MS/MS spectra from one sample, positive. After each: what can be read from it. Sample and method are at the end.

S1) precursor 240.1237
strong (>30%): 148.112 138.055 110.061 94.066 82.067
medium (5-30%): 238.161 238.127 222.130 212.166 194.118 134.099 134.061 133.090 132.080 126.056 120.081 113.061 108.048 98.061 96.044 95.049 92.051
C12H18NO4+; most likely C12H17NO4 as [M+H]+. No structure assigned. (p = 0.90). tR 4.4 min.
Fragment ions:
94.066: C6H8N+ (loss of C6H10O4)
95.049: C6H7O+ (loss of C6H11NO3)
96.044: C5H6NO+ (loss of C7H12O3)
110.061: C6H8NO+ (loss of C6H10O3)
120.081: C8H10N+ (loss of C4H8O4)
126.056: C6H8NO2+ (loss of C6H10O2)
133.090: C9H11N+•
134.061: C8H8NO+ (loss of C4H10O3)
138.055: C7H8NO2+ (loss of C5H10O2)
148.112: C10H14N+ (loss of C2H4O4)
194.118: C11H16NO2+ (loss of CH2O2)

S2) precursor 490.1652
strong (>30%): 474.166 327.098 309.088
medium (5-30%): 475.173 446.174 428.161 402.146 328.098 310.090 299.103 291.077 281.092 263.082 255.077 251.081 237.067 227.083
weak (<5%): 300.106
Tentative composition C23H28N3O7S+. (p = 0.53). tR 5.2 min.
Fragment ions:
227.083: C13H11N2O2+
237.067: C14H9N2O2+
255.077: C14H11N2O3+
263.082: C16H11N2O2+
281.092: C16H13N2O3+
291.077: C17H11N2O3+ (loss of C6H17NO4S)
299.103: C16H15N2O4+ (loss of C7H13NO3S)
309.088: C17H13N2O4+ (loss of C6H15NO3S)
327.098: C17H15N2O5+ (loss of C6H13NO2S)
402.146: C23H20N3O4+ (loss of H8O3S)

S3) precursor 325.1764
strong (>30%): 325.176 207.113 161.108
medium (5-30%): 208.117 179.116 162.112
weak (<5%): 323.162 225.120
Tentative composition C16H25N2O5+. (p = 0.59). tR 3.4 min.
Fragment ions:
161.108: C10H13N2+ (loss of C6H12O5)
207.113: C11H15N2O2+ (loss of C5H10O3)
325.176: precursor

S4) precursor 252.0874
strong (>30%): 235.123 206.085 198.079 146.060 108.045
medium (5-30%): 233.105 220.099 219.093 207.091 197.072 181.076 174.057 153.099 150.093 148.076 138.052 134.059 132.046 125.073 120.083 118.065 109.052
Composition C12H14NO5+; not identified further. tR 4.3 min.

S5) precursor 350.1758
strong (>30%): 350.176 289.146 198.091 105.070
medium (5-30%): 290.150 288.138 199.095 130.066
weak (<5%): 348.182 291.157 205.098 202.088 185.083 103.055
Likely CCC1(CC(=O)O)OCC(Cc2ccccc2)c2c1[nH]c1ccccc21 (C22H23NO3, [M+H]+). (p = 0.80). tR 3.8 min.
Fragment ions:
103.055: C8H7+
105.070: C8H9+
130.066: C9H8N+ indolylmethyl (quinolinium)
198.091: C13H12NO+ (loss of C9H12O2)
288.138: C20H18NO+ (loss of C2H6O2)
289.146: C20H19NO+•
350.176: precursor
Candidates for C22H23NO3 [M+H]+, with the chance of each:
CCC1(CC(=O)O)OCC(Cc2ccccc2)c2c1[nH]c1ccccc21 0.80
other 0.20

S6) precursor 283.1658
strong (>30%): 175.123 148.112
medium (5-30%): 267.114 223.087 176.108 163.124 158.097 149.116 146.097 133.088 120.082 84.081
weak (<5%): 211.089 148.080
Formula candidates: C14H23N2O4+, score 0.55. If right, neutral C14H22N2O4, [M+H]+. Assuming C14H23N2O4+: fragment formulas: 176.108 C11H14NO+, 175.123 C11H15N2+, 163.124 C10H15N2+, 158.097 C11H12N+, 148.112 C10H14N+, 146.097 C10H12N+, 120.082 C8H10N+, 84.081 C5H10N+. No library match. tR 3.5 min.

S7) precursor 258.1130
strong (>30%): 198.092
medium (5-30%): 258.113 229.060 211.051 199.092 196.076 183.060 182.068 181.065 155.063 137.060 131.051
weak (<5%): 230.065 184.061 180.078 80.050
Tentative composition C15H16NO3+. This ion alone may not settle the call. (p = 0.78). tR 4.0 min.
Fragment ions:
137.060: C8H9O2+ (loss of C7H7NO)
181.065: C13H9O+ (loss of C2H7NO2)
196.076: C13H10NO+ (loss of C2H6O2)
198.092: C13H12NO+ (loss of C2H4O2)
258.113: precursor

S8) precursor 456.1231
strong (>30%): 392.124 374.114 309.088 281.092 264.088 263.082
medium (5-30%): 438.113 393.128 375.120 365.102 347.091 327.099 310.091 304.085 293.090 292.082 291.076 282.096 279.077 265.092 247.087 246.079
Tentative composition C22H22N3O6S+. (p = 0.56). tR 4.6 min.
Fragment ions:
247.087: C16H11N2O+
263.082: C16H11N2O2+ (loss of C6H11NO4S)
279.077: C16H11N2O3+ (loss of C6H11NO3S)
281.092: C16H13N2O3+ (loss of C6H9NO3S)
291.076: C17H11N2O3+ (loss of C5H11NO3S)
309.088: C17H13N2O4+ (loss of C5H9NO2S)
327.099: C17H15N2O5+ (loss of C5H7NOS)
365.102: C21H17O6+ (loss of CH5N3S)
374.114: C21H16N3O4+ (loss of CH6O2S)
392.124: C21H18N3O5+ (loss of CH4OS)
438.113: C22H20N3O5S+ (loss of H2O)

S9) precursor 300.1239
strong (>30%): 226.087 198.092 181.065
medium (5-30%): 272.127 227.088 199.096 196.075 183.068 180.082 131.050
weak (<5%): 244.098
Tentative composition C17H18NO4+. (p = 0.78). tR 5.5 min.
Fragment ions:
131.050: C9H7O+ (loss of C8H11NO3)
181.065: C13H9O+ (loss of C4H9NO3)
196.075: C13H10NO+ (loss of C4H8O3)
198.092: C13H12NO+ (loss of C4H6O3)
226.087: C14H12NO2+ (loss of C3H6O2)
244.098: C14H14NO3+ (loss of C3H4O)

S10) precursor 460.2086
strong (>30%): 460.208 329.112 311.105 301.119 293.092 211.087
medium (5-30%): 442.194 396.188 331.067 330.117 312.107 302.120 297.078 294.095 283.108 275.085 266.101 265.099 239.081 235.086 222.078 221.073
Tentative composition C23H30N3O7+. tR 4.8 min.

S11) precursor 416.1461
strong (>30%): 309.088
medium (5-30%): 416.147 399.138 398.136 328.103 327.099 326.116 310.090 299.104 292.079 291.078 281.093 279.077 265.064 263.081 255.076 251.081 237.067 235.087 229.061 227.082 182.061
C20H22N3O7+; most likely C20H21N3O7 as [M+H]+. No structure assigned. (p = 0.78). tR 4.4 min.
Fragment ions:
182.061: C12H8NO+
227.082: C13H11N2O2+ (loss of C7H11NO5)
229.061: C12H9N2O3+ (loss of C8H13NO4)
235.087: C15H11N2O+ (loss of C5H11NO6)
237.067: C14H9N2O2+ (loss of C6H13NO5)
255.076: C14H11N2O3+ (loss of C6H11NO4)
263.081: C16H11N2O2+ (loss of C4H11NO5)
279.077: C16H11N2O3+ (loss of C4H11NO4)
281.093: C16H13N2O3+ (loss of C4H9NO4)
291.078: C17H11N2O3+ (loss of C3H11NO4)
299.104: C16H15N2O4+ (loss of C4H7NO3)
309.088: C17H13N2O4+ (loss of C3H9NO3)
327.099: C17H15N2O5+ (loss of C3H7NO2)
398.136: C20H20N3O6+ (loss of H2O)
416.147: precursor

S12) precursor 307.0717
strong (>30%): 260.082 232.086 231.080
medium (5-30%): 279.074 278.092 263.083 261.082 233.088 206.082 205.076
Tentative composition C17H11N2O4+. This spectrum alone may not be enough to confirm it. Some main peaks are unassigned, so the spectrum may be mixed. tR 5.3 min.

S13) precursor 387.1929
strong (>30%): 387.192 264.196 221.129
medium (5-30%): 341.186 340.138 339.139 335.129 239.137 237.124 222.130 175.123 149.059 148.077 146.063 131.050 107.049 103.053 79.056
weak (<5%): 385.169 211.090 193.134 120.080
Tentative composition C21H27N2O5+. This scan alone may not settle the call. (p = 0.74). tR 4.4 min.
Fragment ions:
107.049: C7H7O+
131.050: C9H7O+
175.123: C11H15N2+
193.134: C11H17N2O+ (loss of C10H10O4)
221.129: C12H17N2O2+ (loss of C9H10O3)
237.124: C12H17N2O3+ (loss of C9H10O2)
341.186: C20H25N2O3+ (loss of CH2O2)
387.192: precursor

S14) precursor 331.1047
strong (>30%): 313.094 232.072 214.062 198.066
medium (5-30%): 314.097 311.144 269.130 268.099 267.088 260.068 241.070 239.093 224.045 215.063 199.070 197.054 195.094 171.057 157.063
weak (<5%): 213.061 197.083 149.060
C15H15N4O5+; most likely C15H14N4O5 as [M+H]+. No structure assigned. (p = 0.89). tR 3.7 min.
Fragment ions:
149.060: C9H9O2+ (loss of C6H6N4O3)
197.083: C11H9N4+ (loss of C4H6O5)
198.066: C11H8N3O+ (loss of C4H7NO4)
214.062: C11H8N3O2+ (loss of C4H7NO3)
232.072: C11H10N3O3+ (loss of C4H5NO2)
239.093: C13H11N4O+ (loss of C2H4O4)
267.088: C14H11N4O2+ (loss of CH2O2 + H2O)
313.094: C15H13N4O4+ (loss of H2O)

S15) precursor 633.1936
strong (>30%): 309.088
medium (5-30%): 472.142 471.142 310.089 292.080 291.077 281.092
Losses from the precursor: C6H10O5 to 471.142, C12H20O10 to 309.088. No confident formula. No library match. tR 4.0 min.

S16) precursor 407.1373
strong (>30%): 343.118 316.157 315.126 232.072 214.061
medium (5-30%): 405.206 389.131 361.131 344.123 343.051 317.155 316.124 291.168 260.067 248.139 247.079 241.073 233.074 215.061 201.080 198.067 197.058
C21H19N4O5+; most likely C21H18N4O5 as [M+H]+. No structure assigned. (p = 0.80). tR 4.6 min.
Fragment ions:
197.058: C11H7N3O+•
198.067: C11H8N3O+
232.072: C11H10N3O3+ (loss of C10H9NO2)
241.073: C12H9N4O2+ (loss of C9H10O3)
260.067: C12H10N3O4+ (loss of C9H9NO)
343.118: C17H17N3O5+•
361.131: C20H17N4O3+ (loss of CH2O2)

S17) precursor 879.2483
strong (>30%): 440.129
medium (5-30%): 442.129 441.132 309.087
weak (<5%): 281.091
Tentative composition C44H43N6O10S2+. This ion alone may not settle the call. (p = 0.62). tR 5.6 min.

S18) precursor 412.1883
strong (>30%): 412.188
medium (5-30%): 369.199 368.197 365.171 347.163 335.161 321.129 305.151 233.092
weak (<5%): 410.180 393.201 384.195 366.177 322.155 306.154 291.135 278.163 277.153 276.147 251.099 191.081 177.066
Losses from the precursor: CO to 384.195, CO2 to 368.197. No confident formula. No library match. tR 3.6 min.

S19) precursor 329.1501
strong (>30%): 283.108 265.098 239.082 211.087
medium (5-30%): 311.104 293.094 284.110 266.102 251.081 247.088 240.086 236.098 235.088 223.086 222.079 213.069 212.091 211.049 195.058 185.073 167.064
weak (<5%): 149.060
C18H21N2O4+; most likely C18H20N2O4 as [M+H]+. No structure assigned. Likely class: Harmala alkaloids. This scan alone may not settle the call. (p = 0.92). tR 3.9 min.
Fragment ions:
149.060: C9H9O2+ (loss of C9H12N2O2)
211.087: C13H11N2O+ (loss of C5H10O3)
239.082: C14H11N2O2+ (loss of C4H10O2)
247.088: C16H11N2O+ (loss of C2H10O3)
265.098: C16H13N2O2+ (loss of C2H8O2)
283.108: C16H15N2O3+ (loss of C2H6O)

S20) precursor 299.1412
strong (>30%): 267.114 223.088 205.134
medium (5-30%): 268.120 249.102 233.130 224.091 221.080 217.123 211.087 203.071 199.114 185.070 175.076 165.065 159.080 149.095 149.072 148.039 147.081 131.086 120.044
Fragments with one fitting formula: 159.080 C11H11O+, 131.086 C10H11+, 120.044 C7H6NO+. No confident formula. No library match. tR 3.8 min.

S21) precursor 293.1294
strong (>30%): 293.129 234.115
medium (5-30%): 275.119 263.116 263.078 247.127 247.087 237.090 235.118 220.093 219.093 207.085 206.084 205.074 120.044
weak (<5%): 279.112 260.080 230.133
Tentative composition C18H17N2O2+. (p = 0.85). tR 4.5 min.
Fragment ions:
120.044: C7H6NO+ (loss of C11H11NO)
206.084: C14H10N2+•
219.093: C15H11N2+ (loss of C3H6O2)
234.115: C16H14N2+•
247.087: C16H11N2O+ (loss of C2H6O)
275.119: C18H15N2O+ (loss of H2O)
293.129: precursor
Candidates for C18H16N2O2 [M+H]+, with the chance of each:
Endophenazine A, CC(C)=CCc1cccc2nc3cccc(C(=O)O)c3nc12 0.16
other 0.84

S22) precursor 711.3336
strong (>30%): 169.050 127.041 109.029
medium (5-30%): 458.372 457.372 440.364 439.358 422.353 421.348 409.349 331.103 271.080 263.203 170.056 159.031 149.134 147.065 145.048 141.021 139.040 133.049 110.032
Fragments with one fitting formula: 169.050 C8H9O4+, 147.065 C6H11O4+, 109.029 C6H5O2+. No confident formula. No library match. tR 5.5 min.

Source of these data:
Source given for the study: food metagenome
Acquired on: maXis
Study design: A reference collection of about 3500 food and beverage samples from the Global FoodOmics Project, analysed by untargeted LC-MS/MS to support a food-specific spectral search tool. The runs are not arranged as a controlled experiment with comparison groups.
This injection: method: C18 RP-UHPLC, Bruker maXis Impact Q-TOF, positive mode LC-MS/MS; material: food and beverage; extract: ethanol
Data set: Global Foodomics dataset 3500
Repository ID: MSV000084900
